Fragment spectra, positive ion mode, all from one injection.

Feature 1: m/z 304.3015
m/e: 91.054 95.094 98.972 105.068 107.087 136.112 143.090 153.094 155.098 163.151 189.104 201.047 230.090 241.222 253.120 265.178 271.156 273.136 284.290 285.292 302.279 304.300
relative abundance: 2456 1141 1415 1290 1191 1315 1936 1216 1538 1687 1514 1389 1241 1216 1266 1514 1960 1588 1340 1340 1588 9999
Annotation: Ion formula probably C21H38N+. This scan alone may not settle the call. Some main peaks are unassigned, so the spectrum may be mixed. Eluted at 5.6 min.

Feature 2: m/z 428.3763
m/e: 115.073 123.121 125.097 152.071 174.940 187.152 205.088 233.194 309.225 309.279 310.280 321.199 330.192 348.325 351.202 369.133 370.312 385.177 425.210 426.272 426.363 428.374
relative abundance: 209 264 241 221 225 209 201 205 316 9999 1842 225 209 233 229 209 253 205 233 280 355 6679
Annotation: [M]+ of C25H50NO4; a weak lead is CCCCCCCCC=CCCCCCCCC(=O)OCC[N+](C)(CCO)CCO or something close to it. Eluted at 6.3 min.
Structure candidates for C25H50NO4 [M]+, most likely first: CCCCCCCCC=CCCCCCCCC(=O)OCC[N+](C)(CCO)CCO, p=0.55 | not listed, p=0.45
Peaks: 428.374 = precursor | 309.279 = C20H37O2+

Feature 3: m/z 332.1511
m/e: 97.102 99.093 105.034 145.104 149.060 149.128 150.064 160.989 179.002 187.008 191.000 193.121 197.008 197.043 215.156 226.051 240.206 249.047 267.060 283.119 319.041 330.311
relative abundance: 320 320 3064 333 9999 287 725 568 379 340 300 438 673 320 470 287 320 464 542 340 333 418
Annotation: Likely Diethylene glycol dibenzoate, O=C(OCCOCCOC(=O)c1ccccc1)c1ccccc1 (C18H18O5, [M+NH4]+). Eluted at 5.5 min.
Structure candidates for C18H18O5 [M+NH4]+, most likely first: Diethylene glycol dibenzoate, O=C(OCCOCCOC(=O)c1ccccc1)c1ccccc1, p=0.87 | not listed, p=0.13
Peaks: 193.121 = C12H17O2+ | 149.060 = C9H9O2+ | 105.034 = C7H5O+ benzoyl

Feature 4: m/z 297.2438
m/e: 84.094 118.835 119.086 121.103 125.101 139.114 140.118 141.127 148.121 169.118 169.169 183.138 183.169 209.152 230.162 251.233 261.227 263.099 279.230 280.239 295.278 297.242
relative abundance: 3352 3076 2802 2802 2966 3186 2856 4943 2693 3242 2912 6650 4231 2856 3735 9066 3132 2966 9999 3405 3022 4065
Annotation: Ion formula probably C18H33O3+. Some main peaks are unassigned, so the spectrum may be mixed. Eluted at 6.5 min.

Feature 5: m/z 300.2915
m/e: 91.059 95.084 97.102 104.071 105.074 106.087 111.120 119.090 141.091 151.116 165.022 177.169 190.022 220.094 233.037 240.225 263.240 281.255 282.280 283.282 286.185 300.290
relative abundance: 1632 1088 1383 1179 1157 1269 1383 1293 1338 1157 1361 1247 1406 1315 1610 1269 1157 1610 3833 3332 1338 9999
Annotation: Ion formula probably C18H38NO2+. Eluted at 5.5 min.

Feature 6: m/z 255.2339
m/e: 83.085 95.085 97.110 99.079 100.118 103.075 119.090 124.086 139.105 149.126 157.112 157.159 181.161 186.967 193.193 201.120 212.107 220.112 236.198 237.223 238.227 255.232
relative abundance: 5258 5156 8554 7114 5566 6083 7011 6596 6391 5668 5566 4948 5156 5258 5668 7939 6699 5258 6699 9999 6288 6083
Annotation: Ion formula probably C16H31O2+. Some main peaks are unassigned, so the spectrum may be mixed. Eluted at 5.9 min.

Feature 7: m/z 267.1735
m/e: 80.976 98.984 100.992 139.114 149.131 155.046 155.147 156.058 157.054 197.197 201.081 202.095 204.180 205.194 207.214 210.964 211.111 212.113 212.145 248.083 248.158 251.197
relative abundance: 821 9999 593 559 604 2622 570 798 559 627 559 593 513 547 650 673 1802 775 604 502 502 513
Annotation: [M+H]+ of C12H27O4P; best candidate, uncertain: Tributyl phosphate, CCCCOP(=O)(OCCCC)OCCCC. Class: Organic phosphoric acids and derivatives. Eluted at 5.9 min.
Structure candidates for C12H27O4P [M+H]+, most likely first: Tributyl phosphate, CCCCOP(=O)(OCCCC)OCCCC, p=0.56 | Triisobutyl phosphate, CC(C)COP(=O)(OCC(C)C)OCC(C)C, p=0.06 | not listed, p=0.38
Peaks: 211.111 = C8H20O4P+ (loss of C4H8) | 155.046 = C4H12O4P+ | 149.131 = C11H17+ | 98.984 = H4O4P+

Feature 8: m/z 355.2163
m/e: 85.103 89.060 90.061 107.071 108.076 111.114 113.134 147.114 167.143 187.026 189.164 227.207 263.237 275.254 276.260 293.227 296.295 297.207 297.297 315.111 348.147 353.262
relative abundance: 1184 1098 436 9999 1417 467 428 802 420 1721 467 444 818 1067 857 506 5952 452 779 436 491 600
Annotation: Likely formula C16H34O6S ([M+H]+, ion C16H35O6S+). This ion alone may not settle the call. Eluted at 5.9 min.
Peaks: 189.164 = C14H21+ | 187.026 = C4H11O6S+ | 167.143 = C11H19O+ | 113.134 = C8H17+ | 107.071 = C4H11O3+ | 89.060 = C4H9O2+

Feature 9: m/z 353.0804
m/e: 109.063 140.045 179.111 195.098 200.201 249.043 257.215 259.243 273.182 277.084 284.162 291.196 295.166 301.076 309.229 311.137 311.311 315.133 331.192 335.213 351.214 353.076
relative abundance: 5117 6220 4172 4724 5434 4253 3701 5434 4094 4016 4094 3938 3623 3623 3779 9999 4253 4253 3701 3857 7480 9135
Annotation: Ion formula probably C18H18KO5+. This ion alone may not settle the call. Some main peaks are unassigned, so the spectrum may be mixed. Eluted at 5.5 min.

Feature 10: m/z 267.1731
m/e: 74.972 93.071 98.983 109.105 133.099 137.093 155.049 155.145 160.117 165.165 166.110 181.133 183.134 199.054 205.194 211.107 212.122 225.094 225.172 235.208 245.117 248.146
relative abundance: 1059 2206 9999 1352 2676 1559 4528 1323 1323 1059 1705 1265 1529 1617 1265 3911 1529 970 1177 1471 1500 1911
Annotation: [M+H]+ of C12H27O4P; a weak lead is Tributyl phosphate, CCCCOP(=O)(OCCCC)OCCCC or something close to it. Eluted at 5.9 min.

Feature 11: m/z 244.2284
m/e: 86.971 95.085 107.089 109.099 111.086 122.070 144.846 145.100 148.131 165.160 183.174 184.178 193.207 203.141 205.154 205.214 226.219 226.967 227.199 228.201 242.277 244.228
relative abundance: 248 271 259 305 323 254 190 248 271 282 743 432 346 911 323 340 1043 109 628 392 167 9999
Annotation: Ion formula probably C14H30NO2+. Eluted at 5.3 min.

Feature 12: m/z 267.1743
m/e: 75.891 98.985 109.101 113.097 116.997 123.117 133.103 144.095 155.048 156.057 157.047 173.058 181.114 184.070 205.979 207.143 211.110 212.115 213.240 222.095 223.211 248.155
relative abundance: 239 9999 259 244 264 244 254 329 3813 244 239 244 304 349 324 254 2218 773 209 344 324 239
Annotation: Likely Tributyl phosphate, CCCCOP(=O)(OCCCC)OCCCC (C12H27O4P, [M+H]+). Eluted at 5.8 min.
Structure candidates for C12H27O4P [M+H]+, most likely first: Tributyl phosphate, CCCCOP(=O)(OCCCC)OCCCC, p=0.88 | not listed, p=0.12
Peaks: 211.110 = C8H20O4P+ (loss of C4H8) | 155.048 = C4H12O4P+ | 98.985 = H4O4P+

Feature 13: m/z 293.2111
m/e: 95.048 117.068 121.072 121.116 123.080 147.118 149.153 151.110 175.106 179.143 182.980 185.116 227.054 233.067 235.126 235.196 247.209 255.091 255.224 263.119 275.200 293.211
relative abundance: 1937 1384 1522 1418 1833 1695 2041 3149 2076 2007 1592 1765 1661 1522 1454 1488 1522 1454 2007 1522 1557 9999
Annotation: Ion formula probably C18H29O3+. Eluted at 5.7 min.

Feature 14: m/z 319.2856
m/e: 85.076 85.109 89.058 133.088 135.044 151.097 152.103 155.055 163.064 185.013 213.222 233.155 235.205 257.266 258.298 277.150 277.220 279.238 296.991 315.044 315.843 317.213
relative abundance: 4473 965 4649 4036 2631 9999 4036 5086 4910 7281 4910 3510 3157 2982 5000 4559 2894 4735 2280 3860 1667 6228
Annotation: Ion formula probably C18H39O4+. This scan alone may not settle the call. Eluted at 6.0 min.

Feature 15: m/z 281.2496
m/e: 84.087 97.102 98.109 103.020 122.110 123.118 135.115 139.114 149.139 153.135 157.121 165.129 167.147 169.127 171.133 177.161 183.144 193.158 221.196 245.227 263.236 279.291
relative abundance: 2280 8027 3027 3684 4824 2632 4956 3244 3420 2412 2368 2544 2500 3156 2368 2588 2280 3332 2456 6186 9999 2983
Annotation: Ion formula C18H33O2+; adduct and structure open. Some main peaks are unassigned, so the spectrum may be mixed. Eluted at 6.3 min.

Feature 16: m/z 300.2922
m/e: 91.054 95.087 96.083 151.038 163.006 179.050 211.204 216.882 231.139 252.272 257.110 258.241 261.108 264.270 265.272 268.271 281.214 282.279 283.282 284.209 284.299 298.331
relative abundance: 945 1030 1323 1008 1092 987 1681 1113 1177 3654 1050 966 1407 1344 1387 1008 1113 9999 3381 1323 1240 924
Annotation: Ion formula C18H38NO2+; adduct and structure open. Some main peaks are unassigned, so the spectrum may be mixed. Eluted at 5.5 min.

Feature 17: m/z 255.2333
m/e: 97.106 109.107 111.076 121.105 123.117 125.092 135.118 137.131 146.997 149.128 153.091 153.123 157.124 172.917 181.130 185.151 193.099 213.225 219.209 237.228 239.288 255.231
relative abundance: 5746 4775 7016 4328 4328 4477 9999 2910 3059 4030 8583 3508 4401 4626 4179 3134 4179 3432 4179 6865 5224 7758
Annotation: Ion formula probably C16H31O2+. Some main peaks are unassigned, so the spectrum may be mixed. Eluted at 6.1 min.

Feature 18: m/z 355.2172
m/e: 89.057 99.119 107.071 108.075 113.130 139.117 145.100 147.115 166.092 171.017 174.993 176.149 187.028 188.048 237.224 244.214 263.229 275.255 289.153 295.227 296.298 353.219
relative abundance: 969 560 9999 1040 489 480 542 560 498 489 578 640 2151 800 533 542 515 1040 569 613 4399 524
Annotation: [M+H]+ of C16H34O6S; a weak lead is 2-(2-dodecoxyethoxy)ethyl hydrogen sulfate, CCCCCCCCCCCCOCCOCCOS(=O)(=O)O or something close to it. Eluted at 5.9 min.
Peaks: 275.255 = C16H35O3+ (loss of SO3) | 187.028 = C4H11O6S+ | 147.115 = C11H15+ | 145.100 = C11H13+ | 107.071 = C4H11O3+ | 99.119 = C7H15+

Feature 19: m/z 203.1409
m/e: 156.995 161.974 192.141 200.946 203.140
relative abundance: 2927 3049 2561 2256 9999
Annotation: Ion formula probably C12H20NaO+. This ion alone may not settle the call. Eluted at 5.4 min.

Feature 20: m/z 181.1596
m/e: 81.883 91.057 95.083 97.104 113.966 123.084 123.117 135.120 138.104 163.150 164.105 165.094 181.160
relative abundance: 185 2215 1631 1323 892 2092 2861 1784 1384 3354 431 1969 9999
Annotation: Ion formula probably C12H21O+. This scan alone may not settle the call. Eluted at 5.4 min.

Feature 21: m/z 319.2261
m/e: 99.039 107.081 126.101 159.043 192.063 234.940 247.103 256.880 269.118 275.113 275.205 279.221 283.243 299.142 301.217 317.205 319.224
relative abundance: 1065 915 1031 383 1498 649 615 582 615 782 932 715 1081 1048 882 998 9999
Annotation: Ion formula probably C18H32NaO3+. This ion alone may not settle the call. Eluted at 6.5 min.

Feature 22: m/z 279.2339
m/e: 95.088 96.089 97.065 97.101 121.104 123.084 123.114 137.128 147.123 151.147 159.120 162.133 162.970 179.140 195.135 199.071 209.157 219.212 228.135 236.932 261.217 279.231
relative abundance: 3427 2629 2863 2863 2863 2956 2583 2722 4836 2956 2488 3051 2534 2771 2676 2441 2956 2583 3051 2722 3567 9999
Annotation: Ion formula probably C18H31O2+. Some main peaks are unassigned, so the spectrum may be mixed. Eluted at 6.0 min.

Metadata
Sample origin: Homo sapiens
Mass spectrometer: maXis
Extract: ethanol-water (1:1)
Method: maXis Impact, ESI positive
Time: 4 months after first collection (Time2)
Material: phone surface swab
Data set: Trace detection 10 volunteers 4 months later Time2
